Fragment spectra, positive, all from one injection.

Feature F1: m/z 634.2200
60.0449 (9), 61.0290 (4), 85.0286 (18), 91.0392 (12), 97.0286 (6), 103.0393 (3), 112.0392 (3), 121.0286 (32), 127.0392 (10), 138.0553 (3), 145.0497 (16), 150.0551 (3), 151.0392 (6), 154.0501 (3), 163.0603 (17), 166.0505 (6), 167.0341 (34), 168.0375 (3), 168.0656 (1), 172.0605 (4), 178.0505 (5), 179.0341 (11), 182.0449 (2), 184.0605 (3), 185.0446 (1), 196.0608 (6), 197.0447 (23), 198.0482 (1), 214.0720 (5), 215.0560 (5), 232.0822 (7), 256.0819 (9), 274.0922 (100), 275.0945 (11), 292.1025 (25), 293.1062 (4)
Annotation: Likely formula C23H39NO19 ([M+H]+, ion C23H40NO19+). Estimated probability 1.00. It comes off at 20 s.
Peak formulas, by exact mass: 60.0449 C2H6NO+; 85.0286 C4H5O2+; 91.0392 C3H7O3+; 97.0286 C5H5O2+; 121.0286 C7H5O2+; 127.0392 C6H7O3+; 145.0497 C6H9O4+; 151.0392 C8H7O3+; 163.0603 C6H11O5+; 166.0505 C8H8NO3+; 167.0341 C8H7O4+; 178.0505 C9H8NO3+; 179.0341 C9H7O4+; 196.0608 C9H10NO4+; 197.0447 C9H9O5+; 214.0720 C9H12NO5+; 215.0560 C9H11O6+; 232.0822 C9H14NO6+; 256.0819 C11H14NO6+; 274.0922 C11H16NO7+; 292.1025 C11H18NO8+
Candidates for C23H39NO19 [M+H]+, with the chance of each: Glycan 3'-Sialyllactose, CC(=O)NC1C(O)CC(OC2C(O)C(CO)OC(OC3C(CO)OC(O)C(O)C3O)C2O)(C(=O)O)OC1C(O)C(O)CO (30%); Glycan 6'-Sialyllactose, CC(=O)NC1C(O)CC(OCC2OC(OC3C(CO)OC(O)C(O)C3O)C(O)C(O)C2O)(C(=O)O)OC1C(O)C(O)CO (15%); 3'-Sialyllactose, CC(=O)NC1C(O)CC(OC2C(O)C(CO)OC(OC(C(O)CO)C(O)C(O)C=O)C2O)(C(=O)O)OC1C(O)C(O)CO (9%); CC(=O)NC1C(O)CC(OCC2OC(OC(C(O)CO)C(O)C(O)C=O)C(O)C(O)C2O)(C(=O)O)OC1C(O)C(O)CO (6%); CC(=O)NC1C(O)CC(OC2C(O)C(CO)OC(OC3C(O)C(O)OC(CO)C3O)C2O)(C(=O)O)OC1C(O)C(O)CO (4%); something else (36%)

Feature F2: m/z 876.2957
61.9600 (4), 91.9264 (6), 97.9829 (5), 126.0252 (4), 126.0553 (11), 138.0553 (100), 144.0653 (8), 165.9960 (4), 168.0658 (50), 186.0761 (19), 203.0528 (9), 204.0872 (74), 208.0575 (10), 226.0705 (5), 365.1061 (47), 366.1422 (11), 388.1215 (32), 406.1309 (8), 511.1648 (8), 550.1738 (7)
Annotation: Likely formula C32H55NO25 ([M+Na]+, ion C32H55NNaO25+). Likely class: Organooxygen compounds. Estimated probability 0.98. It comes off at 19 s.
Peak formulas, by exact mass: 126.0553 C6H8NO2+; 138.0553 C7H8NO2+; 144.0653 C6H10NO3+; 165.9960 CH5NNaO7+; 168.0658 C8H10NO3+; 186.0761 C8H12NO4+; 203.0528 C6H12NaO6+; 204.0872 C8H14NO5+; 208.0575 C8H11NNaO4+; 226.0705 C10H12NO5+; 365.1061 C12H22NaO11+; 366.1422 C14H24NO10+; 388.1215 C14H23NNaO10+; 550.1738 C20H33NNaO15+
Candidates for C32H55NO25 [M+Na]+, with the chance of each: Lacto-N-fucopentaose V, CC(=O)NC1C(OC2C(O)C(CO)OC(OC(C(O)CO)C(OC3OC(C)C(O)C(O)C3O)C(O)C=O)C2O)OC(CO)C(O)C1OC1OC(CO)C(O)C(O)C1O (7%); CC(=O)NC1C(OC2C(O)C(CO)OC(OC3C(CO)OC(OC4OC(C)C(O)C(O)C4O)C(O)C3O)C2O)OC(CO)C(O)C1OC1OC(CO)C(O)C(O)C1O (4%); CC(=O)NC1C(OC2C(O)C(CO)OC(OC3C(CO)OC(O)C(O)C3OC3OC(C)C(O)C(O)C3O)C2O)OC(CO)C(O)C1OC1OC(CO)C(O)C(O)C1O (4%); Lacto-N-fucopentaose-2, CC(=O)NC1C(OC2C(O)C(CO)OC(OC(C(O)CO)C(O)C(O)C=O)C2O)OC(CO)C(OC2OC(C)C(O)C(O)C2O)C1OC1OC(CO)C(O)C(O)C1O (4%); something else (81%)

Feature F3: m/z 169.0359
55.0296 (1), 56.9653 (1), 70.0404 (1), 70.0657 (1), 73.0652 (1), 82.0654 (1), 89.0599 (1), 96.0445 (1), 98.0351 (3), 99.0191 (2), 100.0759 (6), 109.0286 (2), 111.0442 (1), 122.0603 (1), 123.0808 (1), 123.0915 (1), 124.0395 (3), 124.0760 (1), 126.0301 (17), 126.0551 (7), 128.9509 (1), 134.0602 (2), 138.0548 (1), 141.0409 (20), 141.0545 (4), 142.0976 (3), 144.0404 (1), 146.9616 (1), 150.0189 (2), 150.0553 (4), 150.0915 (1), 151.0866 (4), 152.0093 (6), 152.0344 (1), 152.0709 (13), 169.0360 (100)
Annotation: Tentatively Uric acid, O=c1[nH]c(=O)c2[nH]c(O)nc2[nH]1 (C5H4N4O3, [M+H]+). It comes off at 22 s.

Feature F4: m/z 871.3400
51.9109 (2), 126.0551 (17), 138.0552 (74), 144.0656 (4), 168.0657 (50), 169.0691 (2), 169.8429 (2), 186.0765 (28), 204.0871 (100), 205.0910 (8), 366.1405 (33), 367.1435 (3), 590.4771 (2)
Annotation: Best ion formula, uncertain: C32H59N2O25+. Estimated probability 0.61. It comes off at 21 s.
Peak formulas, by exact mass: 126.0551 C6H8NO2+; 138.0552 C7H8NO2+; 168.0657 C8H10NO3+; 186.0765 C8H12NO4+; 204.0871 C8H14NO5+; 366.1405 C14H24NO10+
Candidates for C32H55NO25 [M+NH4]+, with the chance of each: Lacto-N-fucopentaose-2, CC(=O)NC1C(OC2C(O)C(CO)OC(OC(C(O)CO)C(O)C(O)C=O)C2O)OC(CO)C(OC2OC(C)C(O)C(O)C2O)C1OC1OC(CO)C(O)C(O)C1O (6%); CC(=O)NC1C(OC2C(O)C(CO)OC(OC(C(O)CO)C(O)C(O)C=O)C2O)OC(CO)C(OC2OC(CO)C(O)C(O)C2OC2OC(C)C(O)C(O)C2O)C1O (5%); CC(=O)NC1C(OC2C(CO)OC(OC3C(CO)OC(O)C(O)C3O)C(O)C2O)OC(CO)C(OC2OC(CO)C(O)C(O)C2O)C1OC1OC(C)C(O)C(O)C1O (4%); CC(=O)NC1C(OC2C(O)C(CO)OC(OC3C(CO)OC(O)C(O)C3O)C2O)OC(CO)C(OC2OC(CO)C(O)C(O)C2OC2OC(C)C(O)C(O)C2O)C1O (4%); something else (81%)

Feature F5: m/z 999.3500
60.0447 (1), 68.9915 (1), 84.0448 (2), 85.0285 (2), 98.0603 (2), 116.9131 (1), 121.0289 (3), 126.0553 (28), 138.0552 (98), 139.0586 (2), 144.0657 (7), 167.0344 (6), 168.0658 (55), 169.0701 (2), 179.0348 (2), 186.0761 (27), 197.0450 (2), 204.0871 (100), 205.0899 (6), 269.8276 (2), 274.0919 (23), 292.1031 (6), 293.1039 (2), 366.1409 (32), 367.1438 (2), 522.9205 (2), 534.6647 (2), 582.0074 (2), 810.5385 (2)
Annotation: [M+H]+ of C37H62N2O29; a weak lead is CC(=O)NC1C(OC2C(CO)OC(OC3C(CO)OC(O)C(O)C3O)C(O)C2O)OC(CO)C(OC2OC(CO)C(OC3(C(=O)O)CC(O)C(NC(C)=O)C(C(O)C(O)CO)O3)C(O)C2O)C1O or something close to it. Estimated probability 0.52. It comes off at 21 s.
Peak formulas, by exact mass: 126.0553 C6H8NO2+; 138.0552 C7H8NO2+; 144.0657 C6H10NO3+; 167.0344 C8H7O4+; 168.0658 C8H10NO3+; 186.0761 C8H12NO4+; 204.0871 C8H14NO5+; 274.0919 C11H16NO7+; 292.1031 C11H18NO8+; 366.1409 C14H24NO10+

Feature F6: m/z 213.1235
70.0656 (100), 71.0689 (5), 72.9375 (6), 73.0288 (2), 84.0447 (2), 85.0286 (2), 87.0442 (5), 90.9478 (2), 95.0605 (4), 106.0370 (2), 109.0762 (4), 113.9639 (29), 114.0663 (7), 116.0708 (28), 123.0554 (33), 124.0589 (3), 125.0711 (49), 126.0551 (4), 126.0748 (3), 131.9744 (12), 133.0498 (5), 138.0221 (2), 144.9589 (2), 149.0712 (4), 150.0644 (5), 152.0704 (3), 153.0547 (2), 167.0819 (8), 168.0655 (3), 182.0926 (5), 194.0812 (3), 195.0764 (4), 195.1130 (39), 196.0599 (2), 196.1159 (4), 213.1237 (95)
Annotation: [M+H]+ of C10H16N2O3; a weak lead is Pro-Pro, O=C(O)C1CCCN1C(=O)C1CCCN1 or something close to it. Estimated probability 0.60. It comes off at 23 s.
Peak formulas, by exact mass: 70.0656 C4H8N+ loss of C6H9NO3; 87.0442 C4H7O2+ loss of C6H10N2O; 116.0708 C5H10NO2+ loss of C5H7NO; 123.0554 C6H7N2O+ loss of C4H10O2; 125.0711 C6H9N2O+ loss of C4H8O2; 167.0819 C8H11N2O2+ loss of C2H6O; 195.1130 C10H15N2O2+ loss of H2O; 213.1237 C10H17N2O3+ (precursor)
Candidates for C10H16N2O3 [M+H]+, with the chance of each: Pro-Pro, O=C(O)C1CCCN1C(=O)C1CCCN1 (60%); something else (40%)

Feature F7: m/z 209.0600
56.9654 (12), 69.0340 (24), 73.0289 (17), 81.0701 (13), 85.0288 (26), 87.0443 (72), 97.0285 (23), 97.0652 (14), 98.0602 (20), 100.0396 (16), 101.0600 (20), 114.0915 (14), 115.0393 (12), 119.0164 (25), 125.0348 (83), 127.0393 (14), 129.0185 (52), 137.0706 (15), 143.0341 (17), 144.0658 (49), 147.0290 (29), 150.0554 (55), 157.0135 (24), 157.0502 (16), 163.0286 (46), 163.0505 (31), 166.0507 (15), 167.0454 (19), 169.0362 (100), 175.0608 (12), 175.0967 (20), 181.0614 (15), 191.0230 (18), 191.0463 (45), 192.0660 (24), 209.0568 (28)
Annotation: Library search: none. Formula: undetermined. Low-mass fragments fit 144.0658 C6H10NO3+, 115.0393 C5H7O3+, 101.0600 C5H9O2+, 100.0396 C4H6NO2+, 87.0443 C4H7O2+, 85.0288 C4H5O2+, 73.0289 C3H5O2+, 69.0340 C4H5O+. It comes off at 21 s.

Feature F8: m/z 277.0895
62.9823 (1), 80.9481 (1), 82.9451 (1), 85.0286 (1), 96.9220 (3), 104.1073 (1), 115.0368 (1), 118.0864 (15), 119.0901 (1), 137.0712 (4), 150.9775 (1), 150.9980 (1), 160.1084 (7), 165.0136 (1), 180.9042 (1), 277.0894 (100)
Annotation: Ion formula C9H18NaO8+; adduct and structure open. This scan alone may not settle the call. It comes off at 17 s.

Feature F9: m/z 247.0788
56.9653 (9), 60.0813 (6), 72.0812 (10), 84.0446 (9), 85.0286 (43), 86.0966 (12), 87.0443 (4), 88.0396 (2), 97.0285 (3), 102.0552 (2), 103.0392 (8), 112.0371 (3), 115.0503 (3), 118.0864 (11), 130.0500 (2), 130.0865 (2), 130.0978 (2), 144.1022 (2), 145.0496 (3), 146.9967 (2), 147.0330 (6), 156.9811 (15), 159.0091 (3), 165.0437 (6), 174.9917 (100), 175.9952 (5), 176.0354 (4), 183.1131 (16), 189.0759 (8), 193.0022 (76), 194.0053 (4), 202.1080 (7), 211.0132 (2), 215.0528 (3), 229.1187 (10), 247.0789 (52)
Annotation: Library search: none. Formula: undetermined. Low-mass fragments fit 103.0392 C4H7O3+, 85.0286 C4H5O2+, 84.0446 C4H6NO+, 72.0812 C4H10N+, 60.0813 C3H10N+. Commonly read as 85.0286 (the acylcarnitine marker), though other structures fit. It comes off at 23 s.

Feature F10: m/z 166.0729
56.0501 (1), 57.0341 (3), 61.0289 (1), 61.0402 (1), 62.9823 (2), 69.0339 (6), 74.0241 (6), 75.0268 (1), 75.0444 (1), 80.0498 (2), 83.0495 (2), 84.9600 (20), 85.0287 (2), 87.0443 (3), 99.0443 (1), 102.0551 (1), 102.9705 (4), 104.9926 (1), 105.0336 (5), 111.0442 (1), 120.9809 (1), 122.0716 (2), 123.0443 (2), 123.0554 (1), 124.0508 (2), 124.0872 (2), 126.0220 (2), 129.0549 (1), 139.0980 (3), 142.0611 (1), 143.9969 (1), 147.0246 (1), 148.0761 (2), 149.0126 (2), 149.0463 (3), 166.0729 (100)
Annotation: Ion formula C6H8N5O+; adduct and structure open. This scan alone may not settle the call. It comes off at 18 s.

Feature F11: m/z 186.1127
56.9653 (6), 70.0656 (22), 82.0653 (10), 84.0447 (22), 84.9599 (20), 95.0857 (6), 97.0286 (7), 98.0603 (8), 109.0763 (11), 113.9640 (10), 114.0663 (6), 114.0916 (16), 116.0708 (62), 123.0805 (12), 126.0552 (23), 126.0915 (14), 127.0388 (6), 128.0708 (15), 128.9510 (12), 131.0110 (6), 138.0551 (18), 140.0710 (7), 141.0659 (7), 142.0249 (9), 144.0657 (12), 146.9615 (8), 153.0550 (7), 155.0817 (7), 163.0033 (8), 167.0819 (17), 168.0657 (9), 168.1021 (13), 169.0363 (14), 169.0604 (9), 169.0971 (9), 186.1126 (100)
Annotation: Likely formula C9H15NO3 ([M+H]+, ion C9H16NO3+). Estimated probability 0.80. It comes off at 21 s.
Peak formulas, by exact mass: 70.0656 C4H8N+ loss of C5H8O3; 82.0653 C5H8N+ loss of C4H8O3; 84.0447 C4H6NO+ loss of C5H10O2; 95.0857 C7H11+ loss of C2H5NO3; 97.0286 C5H5O2+ loss of C4H11NO; 98.0603 C5H8NO+ loss of C4H8O2; 114.0916 C6H12NO+ loss of C3H4O2; 116.0708 C5H10NO2+ loss of C4H6O; 123.0805 C8H11O+ loss of CH5NO2; 126.0552 C6H8NO2+ loss of C3H8O; 126.0915 C7H12NO+ loss of C2H4O2; 127.0388 C6H7O3+ loss of C3H9N; 128.0708 C6H10NO2+ loss of C3H6O; 138.0551 C7H8NO2+ loss of C2H8O; 140.0710 C7H10NO2+ loss of C2H6O; 144.0657 C6H10NO3+ loss of C3H6; 168.1021 C9H14NO2+ loss of H2O; 186.1126 C9H16NO3+ (precursor)

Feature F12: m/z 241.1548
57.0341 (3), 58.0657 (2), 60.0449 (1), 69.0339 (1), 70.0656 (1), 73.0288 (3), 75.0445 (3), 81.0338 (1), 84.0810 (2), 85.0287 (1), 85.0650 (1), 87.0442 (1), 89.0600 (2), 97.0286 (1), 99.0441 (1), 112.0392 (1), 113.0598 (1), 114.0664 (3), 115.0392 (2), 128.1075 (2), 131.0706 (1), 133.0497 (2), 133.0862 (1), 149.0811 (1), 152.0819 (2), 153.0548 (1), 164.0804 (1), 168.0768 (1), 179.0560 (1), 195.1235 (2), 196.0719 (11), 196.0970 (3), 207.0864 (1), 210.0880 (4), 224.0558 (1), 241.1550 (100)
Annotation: Best ion formula, uncertain: C12H21N2O3+. This scan alone may not settle the call. Estimated probability 0.87. It comes off at 22 s.
Peak formulas, by exact mass: 57.0341 C3H5O+ loss of C9H16N2O2; 58.0657 C3H8N+ loss of C9H13NO3; 60.0449 C2H6NO+ loss of C10H15NO2; 69.0339 C4H5O+ loss of C8H16N2O2; 70.0656 C4H8N+ loss of C8H13NO3; 73.0288 C3H5O2+ loss of C9H16N2O; 75.0445 C3H7O2+ loss of C9H14N2O; 81.0338 C5H5O+ loss of C7H16N2O2; 84.0810 C5H10N+ loss of C7H11NO3; 85.0287 C4H5O2+ loss of C8H16N2O; 85.0650 C5H9O+ loss of C7H12N2O2; 87.0442 C4H7O2+ loss of C8H14N2O; 97.0286 C5H5O2+ loss of C7H16N2O; 99.0441 C5H7O2+ loss of C7H14N2O; 112.0392 C5H6NO2+ loss of C7H15NO; 113.0598 C6H9O2+ loss of C6H12N2O; 115.0392 C5H7O3+ loss of C7H14N2; 128.1075 C7H14NO+ loss of C5H7NO2; 131.0706 C6H11O3+ loss of C6H10N2; 153.0548 C8H9O3+ loss of C4H12N2; 196.0970 C10H14NO3+ loss of C2H7N; 241.1550 C12H21N2O3+ (precursor)

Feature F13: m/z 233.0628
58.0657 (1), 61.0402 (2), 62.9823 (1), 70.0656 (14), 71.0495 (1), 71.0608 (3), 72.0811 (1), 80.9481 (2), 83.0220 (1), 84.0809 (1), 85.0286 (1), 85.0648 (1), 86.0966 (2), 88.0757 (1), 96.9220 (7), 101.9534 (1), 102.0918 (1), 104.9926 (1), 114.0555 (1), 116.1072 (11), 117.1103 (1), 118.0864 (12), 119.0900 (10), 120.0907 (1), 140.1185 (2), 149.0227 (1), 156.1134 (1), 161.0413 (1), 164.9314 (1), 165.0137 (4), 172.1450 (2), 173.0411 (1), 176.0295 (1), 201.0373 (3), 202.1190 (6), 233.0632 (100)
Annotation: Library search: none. Formula: undetermined. Precursor loses CH4O to 201.0373. Low-mass fragments fit 71.0495 C4H7O+. It comes off at 17 s.

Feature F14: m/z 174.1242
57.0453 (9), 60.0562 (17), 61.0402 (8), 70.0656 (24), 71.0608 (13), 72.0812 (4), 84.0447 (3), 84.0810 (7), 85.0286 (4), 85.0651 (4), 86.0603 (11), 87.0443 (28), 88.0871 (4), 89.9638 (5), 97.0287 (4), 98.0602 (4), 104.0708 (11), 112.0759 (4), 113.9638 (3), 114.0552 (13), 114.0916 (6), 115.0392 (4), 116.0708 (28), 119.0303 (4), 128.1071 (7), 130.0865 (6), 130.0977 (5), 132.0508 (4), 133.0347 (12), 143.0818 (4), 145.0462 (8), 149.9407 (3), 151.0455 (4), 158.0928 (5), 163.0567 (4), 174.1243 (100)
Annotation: Likely formula C7H15N3O2 ([M+H]+, ion C7H16N3O2+). Likely class: Carboxylic acids and derivatives. Estimated probability 0.74. It comes off at 18 s.
Peak formulas, by exact mass: 57.0453 C2H5N2+ loss of C5H11NO2; 70.0656 C4H8N+ loss of C3H8N2O2; 71.0608 C3H7N2+ loss of C4H9NO2; 72.0812 C4H10N+ loss of C3H6N2O2; 84.0447 C4H6NO+ loss of C3H10N2O; 84.0810 C5H10N+ loss of C2H6N2O2; 85.0286 C4H5O2+ loss of C3H11N3; 85.0651 C5H9O+ loss of C2H7N3O; 86.0603 C4H8NO+ loss of C3H8N2O; 87.0443 C4H7O2+ loss of C3H9N3; 88.0871 C3H10N3+ loss of C4H6O2; 98.0602 C5H8NO+ loss of C2H8N2O; 104.0708 C4H10NO2+ loss of C3H6N2; 112.0759 C6H10NO+ loss of CH6N2O; 114.0552 C5H8NO2+ loss of C2H8N2; 114.0916 C6H12NO+ loss of CH4N2O; 116.0708 C5H10NO2+ loss of C2H6N2; 130.0865 C6H12NO2+ loss of CH4N2; 130.0977 C5H12N3O+ loss of C2H4O; 143.0818 C6H11N2O2+ loss of CH5N; 158.0928 C6H12N3O2+ loss of CH4; 174.1243 C7H16N3O2+ (precursor)
Candidates for C7H15N3O2 [M+H]+, with the chance of each: NIO, CC(=N)NCCCC(N)C(=O)O (11%); something else (89%)

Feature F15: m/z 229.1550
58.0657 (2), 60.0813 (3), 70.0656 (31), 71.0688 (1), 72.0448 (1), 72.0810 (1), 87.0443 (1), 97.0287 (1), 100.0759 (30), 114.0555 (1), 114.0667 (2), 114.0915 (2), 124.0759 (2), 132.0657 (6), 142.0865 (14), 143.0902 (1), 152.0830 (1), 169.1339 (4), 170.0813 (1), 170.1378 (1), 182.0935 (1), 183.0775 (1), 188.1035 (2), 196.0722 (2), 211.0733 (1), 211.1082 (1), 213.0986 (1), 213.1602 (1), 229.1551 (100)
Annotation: Tentatively Tmap, CC(C(=O)N1CCCC1C(=O)[O-])[N+](C)(C)C (C11H21N2O3, [M]+). Likely class: Carboxylic acids and derivatives. Estimated probability 0.64. It comes off at 21 s.
Peak formulas, by exact mass: 58.0657 C3H8N+ loss of C8H13NO3; 60.0813 C3H10N+ loss of C8H11NO3; 70.0656 C4H8N+ loss of C7H13NO3; 100.0759 C5H10NO+ loss of C6H11NO2; 114.0555 C5H8NO2+ loss of C6H13NO; 114.0915 C6H12NO+ loss of C5H9NO2; 124.0759 C7H10NO+ loss of C4H11NO2; 132.0657 C5H10NO3+ loss of C6H11N; 142.0865 C7H12NO2+ loss of C4H9NO; 169.1339 C9H17N2O+ loss of C2H4O2; 170.0813 C8H12NO3+ loss of C3H9N; 229.1551 C11H21N2O3+ (precursor)
Candidates for C11H20N2O3 [M]+, with the chance of each: Tmap, CC(C(=O)N1CCCC1C(=O)[O-])[N+](C)(C)C (64%); something else (36%)

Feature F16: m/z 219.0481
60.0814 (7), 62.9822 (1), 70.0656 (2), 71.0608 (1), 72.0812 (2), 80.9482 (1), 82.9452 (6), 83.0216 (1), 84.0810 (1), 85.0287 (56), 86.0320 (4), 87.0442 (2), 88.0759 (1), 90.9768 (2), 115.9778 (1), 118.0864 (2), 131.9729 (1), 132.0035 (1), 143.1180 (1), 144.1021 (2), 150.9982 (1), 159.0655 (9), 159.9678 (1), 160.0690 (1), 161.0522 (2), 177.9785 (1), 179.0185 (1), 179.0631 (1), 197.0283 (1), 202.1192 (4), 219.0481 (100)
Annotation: Likely formula C6H12O7 ([M+Na]+, ion C6H12NaO7+). Estimated probability 0.72. It comes off at 17 s.
Peak formulas, by exact mass: 85.0287 C4H5O2+ loss of C2H7NaO5; 219.0481 C6H12NaO7+ (precursor)
Candidates for C6H12O7 [M+Na]+, with the chance of each: 6-hydroperoxycyclohexane-1,2,3,4,5-pentol, OOC1C(O)C(O)C(O)C(O)C1O (5%); 6-(hydroperoxymethyl)oxane-2,3,4,5-tetrol, OOCC1OC(O)C(O)C(O)C1O (5%); 1-(dioxiran-3-yl)pentane-1,2,3,4,5-pentol, OCC(O)C(O)C(O)C(O)C1OO1 (5%); 2-hydroperoxy-6-(hydroxymethyl)oxane-3,4,5-triol, OCC1OC(OO)C(O)C(O)C1O (3%); something else (82%)

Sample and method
Species: Homo sapiens
Acquired on: Q Exactive
Extract: ethanol-water (9:1)
Time: day 4
Method: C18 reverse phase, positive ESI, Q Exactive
Material: feces
MassIVE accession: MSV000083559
